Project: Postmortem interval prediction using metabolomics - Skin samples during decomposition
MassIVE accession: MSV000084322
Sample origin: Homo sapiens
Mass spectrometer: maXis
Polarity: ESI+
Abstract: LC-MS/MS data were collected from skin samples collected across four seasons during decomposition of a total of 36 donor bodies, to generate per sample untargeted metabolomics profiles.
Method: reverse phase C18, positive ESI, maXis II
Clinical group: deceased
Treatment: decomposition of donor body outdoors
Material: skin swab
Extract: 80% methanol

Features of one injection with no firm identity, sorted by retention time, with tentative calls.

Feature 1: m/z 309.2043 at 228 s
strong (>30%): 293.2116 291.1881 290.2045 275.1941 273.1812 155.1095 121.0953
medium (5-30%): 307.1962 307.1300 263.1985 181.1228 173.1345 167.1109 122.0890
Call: Mass differences fit CH2O2 to 263.1985. The ion is C18H29O4+. This scan alone may not settle the call.

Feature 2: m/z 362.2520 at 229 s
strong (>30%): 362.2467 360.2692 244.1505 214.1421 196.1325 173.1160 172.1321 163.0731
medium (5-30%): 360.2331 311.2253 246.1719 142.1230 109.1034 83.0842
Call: Fragments with one fitting formula: 83.0842 C6H11+. No confident formula. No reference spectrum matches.

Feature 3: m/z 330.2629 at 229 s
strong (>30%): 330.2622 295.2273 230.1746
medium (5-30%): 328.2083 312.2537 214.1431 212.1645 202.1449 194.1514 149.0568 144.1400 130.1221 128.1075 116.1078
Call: Mass differences fit H2O to 312.2537, H2O + NH3 to 295.2273. Tentative composition C18H36NO4+.

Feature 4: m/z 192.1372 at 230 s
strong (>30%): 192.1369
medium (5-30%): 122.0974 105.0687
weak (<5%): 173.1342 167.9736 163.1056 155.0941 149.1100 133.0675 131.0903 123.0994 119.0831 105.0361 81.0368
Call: C12H18NO+; most likely C12H17NO as [M+H]+. No structure assigned. This scan alone may not settle the call.
Ranked candidates for C12H17NO [M+H]+: N-Phenethylisobutyramide, CC(C)C(=O)NCCc1ccccc1 9%; C4 0 N-Acyl 2-phenylethylamine, CCCC(=O)NCCc1ccccc1 3%; something else 88%

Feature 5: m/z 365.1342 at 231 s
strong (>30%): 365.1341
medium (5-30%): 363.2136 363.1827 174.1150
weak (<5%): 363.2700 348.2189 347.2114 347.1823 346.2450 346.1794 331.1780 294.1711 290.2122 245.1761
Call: Tentative composition C20H22NaO5+. Another ion of the same compound would help confirm this.

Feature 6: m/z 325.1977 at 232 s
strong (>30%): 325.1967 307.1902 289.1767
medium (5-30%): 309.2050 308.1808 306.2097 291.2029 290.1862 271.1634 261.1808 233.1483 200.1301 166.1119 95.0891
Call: Mass differences fit H2O to 307.1902, 2 H2O to 289.1767, CH2O2 + H2O to 261.1808. No confident formula. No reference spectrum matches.

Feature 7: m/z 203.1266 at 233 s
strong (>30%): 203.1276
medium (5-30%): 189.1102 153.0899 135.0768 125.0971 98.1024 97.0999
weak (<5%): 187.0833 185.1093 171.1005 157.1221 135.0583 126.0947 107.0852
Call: Mass differences fit CH4O to 171.1005, CH2O2 to 157.1221. C10H19O4+; most likely C10H18O4 as [M+H]+. No structure assigned.
Ranked candidates for C10H18O4 [M+H]+: COC(=O)CCCCCCCC(=O)O 10%; something else 90%

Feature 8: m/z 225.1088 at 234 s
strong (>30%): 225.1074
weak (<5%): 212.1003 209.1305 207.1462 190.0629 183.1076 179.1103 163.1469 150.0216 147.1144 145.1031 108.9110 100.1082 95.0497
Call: Tentative composition C10H18NaO4+. Another ion of the same compound would help confirm this.

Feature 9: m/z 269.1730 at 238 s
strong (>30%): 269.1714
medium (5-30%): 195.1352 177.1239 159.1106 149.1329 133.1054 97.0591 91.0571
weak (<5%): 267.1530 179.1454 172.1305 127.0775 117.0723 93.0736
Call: Fragments with one fitting formula: 149.1329 C11H17+. No confident formula. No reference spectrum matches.

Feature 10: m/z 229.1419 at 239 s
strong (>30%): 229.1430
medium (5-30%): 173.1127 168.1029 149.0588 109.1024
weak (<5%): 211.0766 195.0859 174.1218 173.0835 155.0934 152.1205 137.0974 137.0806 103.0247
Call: Tentative composition C12H21O4+. This scan alone may not settle the call.

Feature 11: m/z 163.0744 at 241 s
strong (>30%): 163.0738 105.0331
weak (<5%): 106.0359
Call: The ion is C10H11O2+.
Ranked candidates: Allyl benzoate, C=CCOC(=O)c1ccccc1 as [M+H]+ 38%; Benzoylacetone, CC(=O)CC(=O)c1ccccc1 as [M+H]+ 11%; 3-hydroxypropyl benzoate, O=C(OCCCO)c1ccccc1 as [M+H-H2O]+ 6%; something else 45%

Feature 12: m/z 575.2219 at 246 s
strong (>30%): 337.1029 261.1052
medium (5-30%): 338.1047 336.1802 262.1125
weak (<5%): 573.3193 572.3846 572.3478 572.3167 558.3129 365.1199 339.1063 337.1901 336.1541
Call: Tentative composition C31H36NaO9+.

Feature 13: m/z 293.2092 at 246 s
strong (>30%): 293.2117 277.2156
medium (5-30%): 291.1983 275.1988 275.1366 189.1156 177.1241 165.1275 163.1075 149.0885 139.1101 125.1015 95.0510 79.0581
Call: Mass differences fit H2O to 275.1988. Tentative composition C18H29O3+. This scan alone may not settle the call.

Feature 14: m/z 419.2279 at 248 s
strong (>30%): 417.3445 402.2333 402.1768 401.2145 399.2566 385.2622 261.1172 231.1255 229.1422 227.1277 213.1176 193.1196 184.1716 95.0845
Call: Tentative composition C20H35O9+. This scan alone may not settle the call. Much of the strong signal is not assigned to this ion.

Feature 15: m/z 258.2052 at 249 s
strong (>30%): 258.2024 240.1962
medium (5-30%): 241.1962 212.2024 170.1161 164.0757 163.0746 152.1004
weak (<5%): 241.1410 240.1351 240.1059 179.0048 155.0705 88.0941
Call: Mass differences fit H2O to 240.1962. C14H28NO3+; most likely C14H27NO3 as [M+H]+. No structure assigned.
